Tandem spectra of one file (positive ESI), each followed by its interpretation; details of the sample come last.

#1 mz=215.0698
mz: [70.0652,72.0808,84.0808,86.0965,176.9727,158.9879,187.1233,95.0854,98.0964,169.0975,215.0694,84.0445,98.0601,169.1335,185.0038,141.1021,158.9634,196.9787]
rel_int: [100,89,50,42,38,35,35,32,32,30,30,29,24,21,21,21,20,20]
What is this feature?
Small ions: 98.0964 C6H12N+, 98.0601 C5H8NO+, 86.0965 C5H12N+, 84.0808 C5H10N+, 84.0445 C4H6NO+, 72.0808 C4H10N+, 70.0652 C4H8N+. Possible markers: 86.0965 (leucine or isoleucine immonium), 84.0808 (lysine or pipecolate immonium), 84.0445 (glutamate or glutamine fragment). RT = 1.3 min

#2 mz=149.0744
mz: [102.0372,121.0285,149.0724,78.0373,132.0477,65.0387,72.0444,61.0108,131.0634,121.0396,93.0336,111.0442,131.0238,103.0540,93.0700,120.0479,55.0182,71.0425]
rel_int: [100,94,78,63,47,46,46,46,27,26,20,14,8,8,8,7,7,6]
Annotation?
Likely 3-amino-N-(2-sulfanylethyl)propanamide, NCCC(=O)NCCS (C5H12N2OS, [M+H]+). Class: Carboxylic acids and derivatives. Confidence 0.75. RT = 2.2 min.
Annotated peaks: 132.0477: C5H10NOS+; 131.0634: C5H11N2S+; 120.0479: C4H10NOS+; 102.0372: C4H8NS+; 78.0373: C2H8NS+; 72.0444: C3H6NO+; 65.0387: C5H5+; 61.0108: C2H5S+; 55.0182: C3H3O+
Chance of each structure for C5H12N2OS [M+H]+: 3-amino-N-(2-sulfanylethyl)propanamide, NCCC(=O)NCCS: 0.75; something else: 0.25

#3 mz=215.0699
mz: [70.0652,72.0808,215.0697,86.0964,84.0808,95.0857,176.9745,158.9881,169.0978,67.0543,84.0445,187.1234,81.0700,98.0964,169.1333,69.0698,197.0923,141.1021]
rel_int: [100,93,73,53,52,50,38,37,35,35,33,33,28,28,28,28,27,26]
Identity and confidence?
Small ions: 98.0964 C6H12N+, 95.0857 C7H11+, 86.0964 C5H12N+, 84.0808 C5H10N+, 84.0445 C4H6NO+, 81.0700 C6H9+, 72.0808 C4H10N+, 70.0652 C4H8N+, 67.0543 C5H7+. Possible markers: 86.0964 (leucine or isoleucine immonium), 84.0808 (lysine or pipecolate immonium), 84.0445 (glutamate or glutamine fragment). RT = 1.8 min

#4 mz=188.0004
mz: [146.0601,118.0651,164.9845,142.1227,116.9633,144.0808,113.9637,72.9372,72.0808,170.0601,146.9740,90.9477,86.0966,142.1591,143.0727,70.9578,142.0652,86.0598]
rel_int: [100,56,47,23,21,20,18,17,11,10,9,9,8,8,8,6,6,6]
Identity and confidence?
Reads as iron adduct ion (FeC5H10NO3+). Confidence 0.95. RT = 1.7 min

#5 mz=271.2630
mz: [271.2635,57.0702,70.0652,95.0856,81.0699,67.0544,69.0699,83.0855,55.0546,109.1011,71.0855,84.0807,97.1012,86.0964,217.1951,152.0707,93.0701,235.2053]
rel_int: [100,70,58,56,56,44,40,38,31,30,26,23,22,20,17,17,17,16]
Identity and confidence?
Small ions: 97.1012 C7H13+, 83.0855 C6H11+, 71.0855 C5H11+, 70.0652 C4H8N+, 69.0699 C5H9+, 67.0544 C5H7+, 57.0702 C4H9+, 55.0546 C4H7+. Possible markers: 70.0652 (proline immonium). RT = 1.3 min

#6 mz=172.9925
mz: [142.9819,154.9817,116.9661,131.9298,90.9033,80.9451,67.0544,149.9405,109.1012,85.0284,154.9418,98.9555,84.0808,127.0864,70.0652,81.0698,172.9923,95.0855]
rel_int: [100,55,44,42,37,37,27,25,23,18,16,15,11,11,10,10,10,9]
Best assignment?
Losses from the precursor: H2O to 154.9817, CH2O to 142.9819. RT = 1.1 min

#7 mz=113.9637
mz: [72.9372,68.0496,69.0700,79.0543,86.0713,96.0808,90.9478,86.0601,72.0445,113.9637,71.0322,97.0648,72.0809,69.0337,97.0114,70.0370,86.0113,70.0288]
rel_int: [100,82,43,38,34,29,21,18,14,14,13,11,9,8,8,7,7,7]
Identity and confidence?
Reads as iron adduct ion (FeC2H4NO+). Confidence 0.97. RT = 1.2 min

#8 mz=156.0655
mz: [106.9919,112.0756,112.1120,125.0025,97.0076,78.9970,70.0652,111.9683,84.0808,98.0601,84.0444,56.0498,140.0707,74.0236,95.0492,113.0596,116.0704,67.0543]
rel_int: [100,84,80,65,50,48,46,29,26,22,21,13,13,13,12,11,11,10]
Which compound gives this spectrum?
Ion formula probably C7H10NO3+. This ion alone may not settle the call. Some main peaks are unassigned, so the spectrum may be mixed. RT = 1.7 min

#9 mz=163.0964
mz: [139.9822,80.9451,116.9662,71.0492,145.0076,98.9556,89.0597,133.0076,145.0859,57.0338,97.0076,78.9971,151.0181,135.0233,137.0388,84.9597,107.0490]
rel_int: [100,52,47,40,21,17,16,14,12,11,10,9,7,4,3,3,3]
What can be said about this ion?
The ion is C7H15O4+. Some main peaks are unassigned, so the spectrum may be mixed. RT = 2.0 min

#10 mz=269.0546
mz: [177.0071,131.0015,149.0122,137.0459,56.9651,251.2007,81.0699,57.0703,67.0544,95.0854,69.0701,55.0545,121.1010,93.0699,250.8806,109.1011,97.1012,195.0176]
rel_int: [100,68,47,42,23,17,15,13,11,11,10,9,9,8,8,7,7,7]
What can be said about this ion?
Likely metal adduct ion. Confidence 0.50. RT = 1.2 min

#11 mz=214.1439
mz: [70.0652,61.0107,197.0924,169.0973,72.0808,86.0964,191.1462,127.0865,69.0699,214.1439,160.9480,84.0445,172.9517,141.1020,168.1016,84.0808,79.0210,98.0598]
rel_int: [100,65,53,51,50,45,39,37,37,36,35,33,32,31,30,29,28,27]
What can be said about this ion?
Ion formula probably C11H20NO3+. Confidence 0.54. RT = 1.4 min.
Annotated peaks: 214.1439: C11H20NO3+ precursor; 168.1016: C9H14NO2+; 98.0598: C5H8NO+; 86.0964: C5H12N+; 84.0808: C5H10N+; 84.0445: C4H6NO+; 72.0808: C4H10N+; 70.0652: C4H8N+; 69.0699: C5H9+

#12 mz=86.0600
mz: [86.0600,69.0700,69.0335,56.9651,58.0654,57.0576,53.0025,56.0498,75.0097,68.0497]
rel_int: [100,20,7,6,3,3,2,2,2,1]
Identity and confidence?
Likely formula C4H7NO ([M+H]+, ion C4H8NO+). RT = 1.7 min

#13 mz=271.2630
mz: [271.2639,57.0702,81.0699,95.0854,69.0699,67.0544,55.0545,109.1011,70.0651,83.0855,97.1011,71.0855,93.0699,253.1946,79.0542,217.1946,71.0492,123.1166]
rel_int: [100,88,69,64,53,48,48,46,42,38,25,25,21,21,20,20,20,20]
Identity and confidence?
Small ions: 97.1011 C7H13+, 83.0855 C6H11+, 71.0855 C5H11+, 71.0492 C4H7O+, 70.0651 C4H8N+, 69.0699 C5H9+, 67.0544 C5H7+, 57.0702 C4H9+, 55.0545 C4H7+. Possible markers: 70.0651 (proline immonium). RT = 1.9 min

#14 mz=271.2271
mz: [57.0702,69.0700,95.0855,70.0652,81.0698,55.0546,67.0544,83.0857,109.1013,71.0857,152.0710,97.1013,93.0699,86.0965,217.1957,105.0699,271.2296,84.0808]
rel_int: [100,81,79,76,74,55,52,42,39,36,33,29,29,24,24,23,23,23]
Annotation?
Losses from the precursor: 3 H2O to 217.1957. Small ions: 109.1013 C8H13+, 97.1013 C7H13+, 95.0855 C7H11+, 83.0857 C6H11+, 81.0698 C6H9+, 71.0857 C5H11+, 70.0652 C4H8N+, 69.0700 C5H9+, 67.0544 C5H7+, 57.0702 C4H9+, 55.0546 C4H7+. Possible markers: 70.0652 (proline immonium). RT = 1.1 min

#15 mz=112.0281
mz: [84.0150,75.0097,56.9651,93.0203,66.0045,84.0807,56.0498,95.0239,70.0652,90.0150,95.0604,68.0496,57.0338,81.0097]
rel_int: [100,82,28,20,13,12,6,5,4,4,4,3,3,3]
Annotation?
No confident match or formula. RT = 1.4 min

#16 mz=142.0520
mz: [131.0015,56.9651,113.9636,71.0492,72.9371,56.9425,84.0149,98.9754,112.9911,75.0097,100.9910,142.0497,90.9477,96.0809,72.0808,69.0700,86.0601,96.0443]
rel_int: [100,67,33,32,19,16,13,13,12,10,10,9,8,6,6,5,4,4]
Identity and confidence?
Unassigned. RT = 2.2 min

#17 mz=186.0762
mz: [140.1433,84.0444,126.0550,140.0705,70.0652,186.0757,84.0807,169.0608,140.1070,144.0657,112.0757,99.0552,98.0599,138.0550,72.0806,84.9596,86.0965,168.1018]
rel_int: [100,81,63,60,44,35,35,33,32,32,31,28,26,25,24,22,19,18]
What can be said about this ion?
The ion is C8H12NO4+. Confidence 1.00. RT = 1.6 min.
Annotated peaks: 186.0757: C8H12NO4+ precursor; 144.0657: C6H10NO3+; 140.0705: C7H10NO2+; 138.0550: C7H8NO2+; 126.0550: C6H8NO2+; 112.0757: C6H10NO+; 98.0599: C5H8NO+; 86.0965: C5H12N+; 84.0807: C5H10N+; 84.0444: C4H6NO+; 72.0806: C4H10N+; 70.0652: C4H8N+
Chance of each structure: CC(=O)NC1C2OCC(O2)C(O)C1O as [M+H-H2O]+: 0.08; N-Acetyl-D-Mannosamine, CC(=O)NC(C=O)C(O)C(O)C(O)CO as [M+H-2H2O]+: 0.03; something else: 0.89

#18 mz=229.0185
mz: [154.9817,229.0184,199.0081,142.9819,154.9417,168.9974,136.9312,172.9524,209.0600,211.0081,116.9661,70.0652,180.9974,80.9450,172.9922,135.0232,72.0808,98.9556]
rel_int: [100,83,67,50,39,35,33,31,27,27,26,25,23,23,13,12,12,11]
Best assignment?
Losses from the precursor: H2O to 211.0081, CH2O to 199.0081, C2H4O2 to 168.9974. RT = 1.5 min

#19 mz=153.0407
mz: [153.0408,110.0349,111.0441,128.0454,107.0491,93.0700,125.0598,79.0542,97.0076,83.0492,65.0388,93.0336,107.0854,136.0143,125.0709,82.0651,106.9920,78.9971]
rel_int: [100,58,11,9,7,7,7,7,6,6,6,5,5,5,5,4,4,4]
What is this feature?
Likely formula C5H4N4O2 ([M+H]+, ion C5H5N4O2+). RT = 1.8 min

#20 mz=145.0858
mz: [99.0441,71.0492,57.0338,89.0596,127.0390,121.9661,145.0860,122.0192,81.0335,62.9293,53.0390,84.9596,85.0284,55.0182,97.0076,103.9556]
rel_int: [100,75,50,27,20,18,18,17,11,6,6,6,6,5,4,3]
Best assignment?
The ion is C7H13O3+. Confidence 1.00. RT = 1.9 min.
Annotated peaks: 145.0860: C7H13O3+ precursor; 99.0441: C5H7O2+; 89.0596: C4H9O2+; 85.0284: C4H5O2+; 81.0335: C5H5O+; 71.0492: C4H7O+; 57.0338: C3H5O+; 55.0182: C3H3O+; 53.0390: C4H5+
Chance of each structure: 1-butyrylglycerol, CCCC(=O)OCC(O)CO as [M+H-H2O]+: 0.21; 3-oxopropyl butanoate, CCCC(=O)OCCC=O as [M+H]+: 0.03; something else: 0.76

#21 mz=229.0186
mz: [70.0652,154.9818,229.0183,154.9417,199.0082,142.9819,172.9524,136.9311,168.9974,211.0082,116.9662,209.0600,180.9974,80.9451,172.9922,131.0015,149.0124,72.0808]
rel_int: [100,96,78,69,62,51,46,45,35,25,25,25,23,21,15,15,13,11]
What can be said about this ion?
Losses from the precursor: H2O to 211.0082, CH2O to 199.0082, C2H4O2 to 168.9974. RT = 0.9 min

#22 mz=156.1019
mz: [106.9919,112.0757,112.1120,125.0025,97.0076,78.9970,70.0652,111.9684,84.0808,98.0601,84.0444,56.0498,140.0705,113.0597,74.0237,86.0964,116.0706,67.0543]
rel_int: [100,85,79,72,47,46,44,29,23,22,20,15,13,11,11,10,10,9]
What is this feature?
The ion is C8H14NO2+. Confidence 0.97. RT = 1.5 min.
Annotated peaks: 140.0705: C7H10NO2+; 116.0706: C5H10NO2+; 113.0597: C6H9O2+; 112.1120: C7H14N+; 112.0757: C6H10NO+; 98.0601: C5H8NO+; 86.0964: C5H12N+; 84.0808: C5H10N+; 84.0444: C4H6NO+; 74.0237: C2H4NO2+; 70.0652: C4H8N+; 67.0543: C5H7+; 56.0498: C3H6N+
Chance of each structure for C8H15NO3 [M+H-H2O]+: CC(=O)CC(C)NC(C)C(=O)O: 0.05; N-acetyl-l-leucine, CC(=O)NC(CC(C)C)C(=O)O: 0.05; something else: 0.90

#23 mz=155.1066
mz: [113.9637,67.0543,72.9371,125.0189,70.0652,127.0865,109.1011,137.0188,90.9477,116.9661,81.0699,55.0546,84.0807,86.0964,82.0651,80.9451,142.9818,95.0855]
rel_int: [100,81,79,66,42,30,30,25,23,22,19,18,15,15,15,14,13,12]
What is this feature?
Losses from the precursor: CH2O2 to 109.1011, C2H4O2 to 95.0855. Small ions: 127.0865 C6H11N2O+, 109.1011 C8H13+, 95.0855 C7H11+, 86.0964 C5H12N+, 84.0807 C5H10N+, 82.0651 C5H8N+, 81.0699 C6H9+, 67.0543 C5H7+, 55.0546 C4H7+. Possible markers: 84.0807 (lysine or pipecolate immonium). RT = 1.7 min

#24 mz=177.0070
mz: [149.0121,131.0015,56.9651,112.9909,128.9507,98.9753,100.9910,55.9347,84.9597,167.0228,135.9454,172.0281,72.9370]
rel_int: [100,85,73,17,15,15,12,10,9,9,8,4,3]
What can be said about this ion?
Reads as calcium adduct ion (CaC4H9O5+). Confidence 0.95. RT = 1.7 min

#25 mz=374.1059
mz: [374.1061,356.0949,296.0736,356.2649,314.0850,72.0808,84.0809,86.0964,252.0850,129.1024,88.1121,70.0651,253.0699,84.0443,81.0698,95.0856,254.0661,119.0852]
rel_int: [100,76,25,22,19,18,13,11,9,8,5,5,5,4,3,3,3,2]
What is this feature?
Likely formula C13H21NO10 ([M+Na]+, ion C13H21NNaO10+). Confidence 0.94. RT = 1.8 min.
Annotated peaks: 374.1061: C13H21NNaO10+ precursor; 356.0949: C13H19NNaO9+; 314.0850: C11H17NNaO8+; 296.0736: C11H15NNaO7+; 253.0699: C12H13O6+; 252.0850: C10H15NNaO5+; 88.1121: C5H14N+; 86.0964: C5H12N+; 84.0809: C5H10N+; 84.0443: C4H6NO+; 81.0698: C6H9+; 72.0808: C4H10N+; 70.0651: C4H8N+
Chance of each structure for C13H21NO10 [M+Na]+: N-Acetyl-9-O-acetylneuraminic acid, CC(=O)NC1C(O)CC(O)(C(=O)O)OC1C(O)C(O)COC(C)=O: 0.21; CC(=O)NC1C(OC(C)=O)CC(O)(C(=O)O)OC1C(O)C(O)CO: 0.18; 7-O-Acetyl-N-acetylneuraminic acid, CC(=O)NC1C(O)CC(O)(C(=O)O)OC1C(OC(C)=O)C(O)CO: 0.11; CC(=O)N(C(C)=O)C1C(O)CC(O)(C(=O)O)OC1C(O)C(O)CO: 0.04; something else: 0.46

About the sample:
Sample origin: Mus musculus
MS platform: Q Exactive
Study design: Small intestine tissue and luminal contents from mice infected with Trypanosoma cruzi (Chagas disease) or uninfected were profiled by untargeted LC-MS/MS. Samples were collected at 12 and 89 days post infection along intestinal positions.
Distance from anus: 10 cm
Setting: ileum
Health: healthy
Method: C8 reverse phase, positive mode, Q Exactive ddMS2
Time: 12 days post infection
Treatment: uninfected control
Material: small intestine tissue
Dataset: Mice GIMap Small-Intestine Positive
Repository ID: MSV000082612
